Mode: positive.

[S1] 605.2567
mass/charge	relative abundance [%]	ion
69.0694	7	C5H9+
138.9997	13	C4H4NaO4+
139.0721	5	C6H12NaO2+
143.0322	3
149.0229	40	C8H5O3+
157.0827	12	C6H14NaO3+
163.0380	6	C9H7O3+
189.0527	5	C9H10NaO3+
193.0493	15	C10H9O4+
207.0648	13	C11H11O4+
217.0854	21	C13H13O3+
235.0947	5
237.0740	8
253.1036	4
255.0479	11	C9H12NaO7+
255.0832	100	C10H16NaO6+
256.0872	7
257.0781	6	C13H14NaO4+
283.0808	11	C13H15O7+
293.1369	3
305.0640	6	C15H13O7+
323.1438	5
351.1405	16	C16H24NaO7+
351.1776	10	C17H28NaO6+
353.1566	26	C16H26NaO7+
373.1220	7
373.1590	16
377.1230	17	C19H21O8+
391.1330	50
391.1716	19	C19H28NaO7+
392.1361	5
403.1355	10	C19H24NaO8+
489.1221	43
489.1762	13
490.1306	6
533.3239	4
Annotation?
Tentative composition C29H42NaO12+. Estimated probability 0.61. Retention time: 998 s.

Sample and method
Source given for the study: environmental samples
MS platform: Q Exactive
Preparation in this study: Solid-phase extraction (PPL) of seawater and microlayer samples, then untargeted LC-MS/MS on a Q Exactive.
Setting: seaspray mesocosm
Material: dissolved organic matter
Extract: solid-phase extraction (PPL)
Dataset: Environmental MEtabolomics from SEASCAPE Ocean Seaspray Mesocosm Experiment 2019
